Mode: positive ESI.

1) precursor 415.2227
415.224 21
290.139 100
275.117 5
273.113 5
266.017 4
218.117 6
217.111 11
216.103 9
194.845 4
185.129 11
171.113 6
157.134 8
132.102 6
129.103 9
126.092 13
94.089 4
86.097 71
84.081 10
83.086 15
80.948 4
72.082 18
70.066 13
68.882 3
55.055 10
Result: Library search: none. Candidate ion formulas, none certain: C23H31N2O5+, score 0.62. Top candidate: [M+H]+ of C23H30N2O5. If C23H31N2O5+: fragments: 290.139 C16H20NO4+, 273.113 C16H17O4+, 218.117 C13H16NO2+, 216.103 C13H14NO2+, 185.129 C9H17N2O2+, 171.113 C8H15N2O2+, 157.134 C8H17N2O+, 132.102 C6H14NO2+, 129.103 C6H13N2O+, 126.092 C7H12NO+, 86.097 C5H12N+, 84.081 C5H10N+, 83.086 C6H11+, 72.082 C4H10N+, 70.066 C4H8N+, 55.055 C4H7+. Eluted at 163 s.

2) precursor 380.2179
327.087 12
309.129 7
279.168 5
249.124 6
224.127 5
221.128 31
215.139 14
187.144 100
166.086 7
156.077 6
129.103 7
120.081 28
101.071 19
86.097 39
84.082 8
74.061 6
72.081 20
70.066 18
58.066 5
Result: Likely formula C19H29N3O5 ([M+H]+, ion C19H30N3O5+). Likely class: Polypeptides. (p = 0.97). Eluted at 164 s.
Peak formulas, by exact mass: 249.124 = C13H17N2O3+; 215.139 = C10H19N2O3+; 187.144 = C9H19N2O2+; 166.086 = C9H12NO2+; 156.077 = C6H10N3O2+; 129.103 = C6H13N2O+; 120.081 = C8H10N+; 101.071 = C4H9N2O+; 86.097 = C5H12N+; 84.082 = C5H10N+; 74.061 = C3H8NO+; 72.081 = C4H10N+; 70.066 = C4H8N+; 58.066 = C3H8N+
Ranked candidates for C19H29N3O5 [M+H]+: Thr-Phe-Ile, CCC(C)C(NC(=O)C(Cc1ccccc1)NC(=O)C(N)C(C)O)C(=O)O 0.16; Thr-Phe-Leu, CC(C)CC(NC(=O)C(Cc1ccccc1)NC(=O)C(N)C(C)O)C(=O)O 0.05; other 0.79

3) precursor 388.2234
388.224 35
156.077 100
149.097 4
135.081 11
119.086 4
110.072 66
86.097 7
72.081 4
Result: Best ion formula, uncertain: C21H30N3O4+. (p = 0.75). Eluted at 165 s.
Peak formulas, by exact mass: 388.224 = precursor; 156.077 = C6H10N3O2+; 149.097 = C10H13O+; 135.081 = C9H11O+; 110.072 = C5H8N3+; 86.097 = C5H12N+

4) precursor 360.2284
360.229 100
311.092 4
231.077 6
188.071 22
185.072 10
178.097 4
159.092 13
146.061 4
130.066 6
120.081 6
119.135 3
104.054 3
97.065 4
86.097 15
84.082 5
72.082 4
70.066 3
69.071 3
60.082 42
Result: Likely formula C20H30N3O3 ([M]+, ion C20H30N3O3+). Likely class: Carboxylic acids and derivatives. (p = 0.72). Eluted at 167 s.
Peak formulas, by exact mass: 360.229 = precursor; 231.077 = C12H11N2O3+; 188.071 = C11H10NO2+; 185.072 = C11H9N2O+; 178.097 = C9H12N3O+; 159.092 = C10H11N2+; 146.061 = C9H8NO+; 130.066 = C9H8N+; 120.081 = C8H10N+; 97.065 = C6H9O+; 86.097 = C5H12N+; 72.082 = C4H10N+; 70.066 = C4H8N+; 69.071 = C5H9+; 60.082 = C3H10N+

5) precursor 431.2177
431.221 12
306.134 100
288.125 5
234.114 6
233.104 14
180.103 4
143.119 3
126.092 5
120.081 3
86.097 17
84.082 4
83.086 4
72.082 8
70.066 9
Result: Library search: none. No formula scored well. Low-mass fragments fit 126.092 C7H12NO+, 86.097 C5H12N+, 72.082 C4H10N+. Often a marker: 86.097 (leucine or isoleucine immonium); isomers are possible. Eluted at 167 s.

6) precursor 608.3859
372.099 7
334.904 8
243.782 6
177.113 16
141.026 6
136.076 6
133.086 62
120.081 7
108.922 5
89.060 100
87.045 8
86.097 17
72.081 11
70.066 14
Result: [M+NH4]+ of C26H54O14, probably HO-PEG13-OH, OCCOCCOCCOCCOCCOCCOCCOCCOCCOCCOCCOCCOCCO. Likely class: Organooxygen compounds. (p = 0.84). Eluted at 168 s.
Peak formulas, by exact mass: 177.113 = C8H17O4+ from *CCOCCOCCOCCO; 133.086 = C6H13O3+ from *CCOCCOCCO; 89.060 = C4H9O2+ from *CCOCCO; 87.045 = C4H7O2+
Ranked candidates for C26H54O14 [M+NH4]+: HO-PEG13-OH, OCCOCCOCCOCCOCCOCCOCCOCCOCCOCCOCCOCCOCCO 0.84; other 0.16

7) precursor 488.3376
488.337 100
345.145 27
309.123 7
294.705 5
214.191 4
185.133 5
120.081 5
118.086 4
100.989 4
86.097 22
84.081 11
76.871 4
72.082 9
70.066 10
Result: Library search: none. No formula scored well. Low-mass fragments fit 120.081 C8H10N+, 118.086 C5H12NO2+, 86.097 C5H12N+, 84.081 C5H10N+, 72.082 C4H10N+, 70.066 C4H8N+. Often a marker: 120.081 (phenylalanine immonium), 86.097 (leucine or isoleucine immonium), 84.081 (lysine or pipecolate immonium); isomers are possible. Eluted at 169 s.

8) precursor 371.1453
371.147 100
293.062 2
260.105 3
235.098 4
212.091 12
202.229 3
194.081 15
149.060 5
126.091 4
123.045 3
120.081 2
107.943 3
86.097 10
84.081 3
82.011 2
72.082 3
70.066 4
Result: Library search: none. No formula scored well. Low-mass fragments fit 126.091 C7H12NO+, 123.045 C7H7O2+, 120.081 C8H10N+, 86.097 C5H12N+, 84.081 C5H10N+. Often a marker: 120.081 (phenylalanine immonium), 86.097 (leucine or isoleucine immonium), 84.081 (lysine or pipecolate immonium); isomers are possible. Eluted at 170 s.

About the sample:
Organism or sample type: Homo sapiens
Mass spectrometer: Q Exactive
Study design: Pilot study of an anti-inflammatory diet in patients with active rheumatoid arthritis. Plasma and fecal samples were collected from each patient at three time points (T1, T2, T3) during the diet. Food items and blanks were also run.
This injection: treatment: anti-inflammatory diet; time: visit T3; clinical group: rheumatoid arthritis; method: C18 reverse phase, ESI positive, Q Exactive; material: feces; extract: methanol-water (1:1)
Dataset: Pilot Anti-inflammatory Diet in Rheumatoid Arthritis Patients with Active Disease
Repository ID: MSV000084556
